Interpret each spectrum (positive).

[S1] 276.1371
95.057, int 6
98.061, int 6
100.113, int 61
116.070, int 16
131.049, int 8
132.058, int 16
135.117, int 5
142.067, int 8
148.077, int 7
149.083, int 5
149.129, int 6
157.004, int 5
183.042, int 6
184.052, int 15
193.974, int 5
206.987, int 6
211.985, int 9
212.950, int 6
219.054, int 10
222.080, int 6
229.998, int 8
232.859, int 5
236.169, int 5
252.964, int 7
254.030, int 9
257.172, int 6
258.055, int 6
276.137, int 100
By mass alone: 135.117 C10H15+, 100.113 C6H14N+. Retention 2.0 min.

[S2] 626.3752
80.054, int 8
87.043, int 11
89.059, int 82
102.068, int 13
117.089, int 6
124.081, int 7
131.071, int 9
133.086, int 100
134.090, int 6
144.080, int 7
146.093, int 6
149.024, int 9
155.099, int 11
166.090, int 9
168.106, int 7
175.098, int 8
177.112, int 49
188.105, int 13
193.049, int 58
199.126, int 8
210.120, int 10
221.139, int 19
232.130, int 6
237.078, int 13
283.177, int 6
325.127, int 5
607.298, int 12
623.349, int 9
Ion formula probably C29H56NO13+. Another ion of the same compound would help confirm this. Estimated probability 0.59. Retention 2.9 min.
Peak assignments: 325.127 = C16H21O7+; 237.078 = C15H11NO2+•; 221.139 = C10H21O5+; 193.049 = C10H9O4+; 177.112 = C8H17O4+; 149.024 = C8H5O3+; 144.080 = C10H10N+; 133.086 = C6H13O3+; 131.071 = C6H11O3+; 89.059 = C4H9O2+

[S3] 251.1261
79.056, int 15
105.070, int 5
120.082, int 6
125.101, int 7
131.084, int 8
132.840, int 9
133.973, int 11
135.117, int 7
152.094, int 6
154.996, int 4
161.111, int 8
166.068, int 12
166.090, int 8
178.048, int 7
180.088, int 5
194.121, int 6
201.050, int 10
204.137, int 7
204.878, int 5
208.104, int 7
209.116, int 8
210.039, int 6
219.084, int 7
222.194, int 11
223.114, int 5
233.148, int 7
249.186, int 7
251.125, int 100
Neutral losses: C2H2O to 209.116. By mass alone: 135.117 C10H15+. Retention 3.1 min.

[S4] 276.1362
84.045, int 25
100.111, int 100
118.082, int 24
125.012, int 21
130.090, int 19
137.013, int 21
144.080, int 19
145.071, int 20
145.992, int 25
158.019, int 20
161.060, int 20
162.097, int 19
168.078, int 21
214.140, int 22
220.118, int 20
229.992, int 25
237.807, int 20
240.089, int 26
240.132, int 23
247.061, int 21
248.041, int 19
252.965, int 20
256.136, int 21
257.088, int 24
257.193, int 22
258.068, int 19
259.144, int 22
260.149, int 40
By mass alone: 84.045 C4H6NO+. Retention 0.8 min.

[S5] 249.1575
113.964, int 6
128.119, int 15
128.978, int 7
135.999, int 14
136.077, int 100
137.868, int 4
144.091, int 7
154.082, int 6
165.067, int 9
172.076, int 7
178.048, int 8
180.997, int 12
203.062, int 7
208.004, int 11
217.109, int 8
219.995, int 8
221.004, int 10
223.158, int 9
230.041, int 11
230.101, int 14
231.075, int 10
Ion formula probably C12H22N2NaO2+. Another ion of the same compound would help confirm this. Retention 1.5 min.

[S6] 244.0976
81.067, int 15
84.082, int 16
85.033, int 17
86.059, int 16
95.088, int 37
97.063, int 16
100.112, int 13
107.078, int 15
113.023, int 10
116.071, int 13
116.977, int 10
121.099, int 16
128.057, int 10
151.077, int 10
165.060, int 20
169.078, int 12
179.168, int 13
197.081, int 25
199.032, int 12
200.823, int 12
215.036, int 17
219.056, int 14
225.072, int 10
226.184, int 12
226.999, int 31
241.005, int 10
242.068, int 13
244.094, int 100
Not annotated. Retention 1.3 min.

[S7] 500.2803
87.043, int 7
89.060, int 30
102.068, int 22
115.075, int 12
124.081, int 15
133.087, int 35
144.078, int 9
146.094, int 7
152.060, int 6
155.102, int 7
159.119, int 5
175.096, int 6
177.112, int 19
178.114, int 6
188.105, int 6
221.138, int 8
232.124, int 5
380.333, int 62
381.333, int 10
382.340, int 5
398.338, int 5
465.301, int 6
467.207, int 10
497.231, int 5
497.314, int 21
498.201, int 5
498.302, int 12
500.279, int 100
Ion formula probably C27H43NNaO4S+. Another ion of the same compound would help confirm this. Estimated probability 0.78. Retention 3.1 min.
Peak assignments: 500.279 = C27H43NNaO4S+ (precursor); 188.105 = C10H15NNaO+; 175.096 = C8H15O4+; 146.094 = C8H13NNa+; 144.078 = C8H11NNa+; 115.075 = C6H11O2+; 87.043 = C4H7O2+

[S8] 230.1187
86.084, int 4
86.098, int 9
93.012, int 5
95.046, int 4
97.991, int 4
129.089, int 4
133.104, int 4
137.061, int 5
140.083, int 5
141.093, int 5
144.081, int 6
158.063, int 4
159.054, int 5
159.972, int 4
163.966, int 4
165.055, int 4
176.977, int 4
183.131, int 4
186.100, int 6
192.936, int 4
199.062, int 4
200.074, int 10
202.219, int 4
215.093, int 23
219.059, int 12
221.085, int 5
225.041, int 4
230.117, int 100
The ion is C14H16NO2+. A better scan would help confirm this. Retention 1.3 min.

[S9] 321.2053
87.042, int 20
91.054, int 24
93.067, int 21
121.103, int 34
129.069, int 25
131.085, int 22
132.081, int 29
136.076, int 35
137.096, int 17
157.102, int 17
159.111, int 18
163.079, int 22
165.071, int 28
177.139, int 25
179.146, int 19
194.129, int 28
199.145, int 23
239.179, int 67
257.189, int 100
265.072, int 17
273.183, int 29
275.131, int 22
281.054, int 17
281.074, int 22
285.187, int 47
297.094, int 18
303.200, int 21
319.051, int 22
Neutral losses: CH2O2 + H2O to 257.189. By mass alone: 137.096 C9H13O+, 132.081 C9H10N+, 131.085 C10H11+, 91.054 C7H7+. Retention 3.1 min.

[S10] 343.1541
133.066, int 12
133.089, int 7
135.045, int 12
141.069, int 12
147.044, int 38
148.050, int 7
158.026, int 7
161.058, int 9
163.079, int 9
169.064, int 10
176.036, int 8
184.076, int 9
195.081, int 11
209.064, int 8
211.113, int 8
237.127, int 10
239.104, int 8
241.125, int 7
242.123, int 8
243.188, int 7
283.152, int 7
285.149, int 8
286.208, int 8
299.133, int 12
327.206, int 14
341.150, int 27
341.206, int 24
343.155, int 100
Ion formula probably C20H23O5+. Retention 3.0 min.

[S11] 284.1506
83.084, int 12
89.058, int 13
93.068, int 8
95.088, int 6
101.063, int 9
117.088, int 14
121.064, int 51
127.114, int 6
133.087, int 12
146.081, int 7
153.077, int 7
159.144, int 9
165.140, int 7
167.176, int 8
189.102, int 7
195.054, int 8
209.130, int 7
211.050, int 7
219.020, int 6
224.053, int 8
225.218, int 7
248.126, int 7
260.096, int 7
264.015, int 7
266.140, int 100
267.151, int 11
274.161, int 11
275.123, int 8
Neutral losses: H2O to 266.140. By mass alone: 153.077 C6H9N4O+, 146.081 C6H12NO3+. Retention 1.1 min.

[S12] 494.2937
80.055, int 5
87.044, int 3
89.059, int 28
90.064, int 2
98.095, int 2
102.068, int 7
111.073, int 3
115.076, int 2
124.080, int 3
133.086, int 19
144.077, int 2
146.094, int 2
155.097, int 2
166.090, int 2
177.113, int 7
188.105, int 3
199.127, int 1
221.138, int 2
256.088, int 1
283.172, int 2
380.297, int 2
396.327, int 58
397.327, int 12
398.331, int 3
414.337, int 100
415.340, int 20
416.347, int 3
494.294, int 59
C27H44NO5S+; most likely C27H43NO5S as [M+H]+. No structure assigned. Estimated probability 0.77. Retention 3.0 min.
Peak assignments: 494.294 = C27H44NO5S+ (precursor); 414.337 = C27H44NO2+ (SO3 lost); 396.327 = C27H42NO+ (H2O4S lost)

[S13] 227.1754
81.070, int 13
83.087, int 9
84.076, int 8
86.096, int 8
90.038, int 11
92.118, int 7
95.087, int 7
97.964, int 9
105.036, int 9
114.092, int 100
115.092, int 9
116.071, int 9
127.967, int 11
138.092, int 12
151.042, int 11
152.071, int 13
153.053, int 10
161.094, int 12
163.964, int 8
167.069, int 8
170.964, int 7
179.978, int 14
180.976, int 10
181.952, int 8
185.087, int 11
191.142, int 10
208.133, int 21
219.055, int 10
Ion formula probably C12H23N2O2+. Retention 1.6 min.

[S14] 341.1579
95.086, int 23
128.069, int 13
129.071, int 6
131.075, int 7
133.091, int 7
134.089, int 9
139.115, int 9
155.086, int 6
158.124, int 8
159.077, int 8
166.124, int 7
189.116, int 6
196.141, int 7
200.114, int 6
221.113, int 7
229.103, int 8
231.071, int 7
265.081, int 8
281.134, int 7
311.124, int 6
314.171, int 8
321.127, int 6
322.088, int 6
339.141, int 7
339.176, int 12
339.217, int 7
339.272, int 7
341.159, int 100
By mass alone: 159.077 C6H11N2O3+, 155.086 C12H11+, 95.086 C7H11+. Retention 3.1 min.

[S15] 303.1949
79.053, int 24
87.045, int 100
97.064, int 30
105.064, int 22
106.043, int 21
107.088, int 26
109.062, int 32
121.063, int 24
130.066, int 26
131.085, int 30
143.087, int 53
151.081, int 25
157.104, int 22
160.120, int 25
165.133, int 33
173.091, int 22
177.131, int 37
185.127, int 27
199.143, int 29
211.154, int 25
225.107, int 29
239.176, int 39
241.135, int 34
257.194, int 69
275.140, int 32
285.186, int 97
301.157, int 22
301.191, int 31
Ion formula probably C19H27O3+. A better scan would help confirm this. Much of the strong signal is not assigned to this ion. Retention 3.1 min.

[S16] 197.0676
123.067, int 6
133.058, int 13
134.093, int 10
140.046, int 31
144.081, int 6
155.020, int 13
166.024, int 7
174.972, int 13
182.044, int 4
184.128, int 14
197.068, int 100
C7H9N4O3+; most likely C7H8N4O3 as [M+H]+. No structure assigned. Estimated probability 0.70. Retention 1.9 min.
Peak assignments: 197.068 = C7H9N4O3+ (precursor); 182.044 = C6H6N4O3+•; 166.024 = C6H4N3O3+ (CH5N lost); 155.020 = C4H3N4O3+ (C3H6 lost); 140.046 = C5H6N3O2+ (C2H3NO lost); 123.067 = C5H7N4+ (C2H2O3 lost)
Candidates for C7H8N4O3 [M+H]+, with the chance of each: 1,7-dimethyluric acid, Cn1c(=O)[nH]c2[nH]c(=O)n(C)c2c1=O 49%; not listed 51%

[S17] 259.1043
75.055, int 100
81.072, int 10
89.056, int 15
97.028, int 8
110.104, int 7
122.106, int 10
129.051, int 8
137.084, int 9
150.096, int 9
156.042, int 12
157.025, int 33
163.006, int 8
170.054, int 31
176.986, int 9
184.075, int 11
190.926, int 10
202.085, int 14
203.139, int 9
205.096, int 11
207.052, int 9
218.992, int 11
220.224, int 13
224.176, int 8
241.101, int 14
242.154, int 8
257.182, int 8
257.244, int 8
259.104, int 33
By mass alone: 97.028 C5H5O2+, 75.055 C2H7N2O+. Retention 1.1 min.

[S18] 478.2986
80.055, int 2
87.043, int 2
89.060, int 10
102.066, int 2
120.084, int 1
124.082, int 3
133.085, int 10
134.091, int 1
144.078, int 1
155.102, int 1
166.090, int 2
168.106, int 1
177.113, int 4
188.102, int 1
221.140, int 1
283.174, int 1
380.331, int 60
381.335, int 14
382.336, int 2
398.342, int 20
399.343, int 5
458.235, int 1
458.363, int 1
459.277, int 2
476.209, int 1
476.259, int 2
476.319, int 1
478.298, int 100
Ion formula probably C27H44NO4S+. A better scan would help confirm this. Estimated probability 0.79. Retention 3.1 min.
Peak assignments: 478.298 = C27H44NO4S+ (precursor); 398.342 = C27H44NO+ (SO3 lost); 380.331 = C27H42N+ (H2O4S lost)

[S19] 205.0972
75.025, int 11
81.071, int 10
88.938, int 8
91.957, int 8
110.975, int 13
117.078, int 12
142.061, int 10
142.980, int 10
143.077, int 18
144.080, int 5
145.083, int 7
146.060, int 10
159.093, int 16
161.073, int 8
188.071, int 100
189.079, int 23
[M+H]+ of C11H12N2O2, probably Tryptophan, NC(Cc1c[nH]c2ccccc12)C(=O)O. Likely class: Indoles and derivatives. A better scan would help confirm this. Estimated probability 0.79. Retention 1.6 min.
Peak assignments: 189.079 = C11H11NO2+•; 188.071 = C11H10NO2+ (NH3 lost); 159.093 = C10H11N2+ tryptophan immonium; 146.060 = C9H8NO+ (C2H5NO lost); 81.071 = C6H9+ (C5H4N2O2 lost)
Candidates for C11H12N2O2 [M+H]+, with the chance of each: Tryptophan, NC(Cc1c[nH]c2ccccc12)C(=O)O 79%; not listed 21%

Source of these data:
Organism or sample type: Homo sapiens
Instrument: maXis
Preparation in this study: Fecal swabs extracted in 90% ethanol with sonication, dried and resuspended; reverse-phase C18 UHPLC with water/acetonitrile and 0.1% formic acid, Bruker Impact HD qTOF, data-dependent MS/MS.
Study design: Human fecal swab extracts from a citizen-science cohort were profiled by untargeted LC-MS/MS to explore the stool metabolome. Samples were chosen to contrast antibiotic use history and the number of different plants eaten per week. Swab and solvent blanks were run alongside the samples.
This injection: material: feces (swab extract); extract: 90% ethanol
Project: AMG 500 09202016
Keywords: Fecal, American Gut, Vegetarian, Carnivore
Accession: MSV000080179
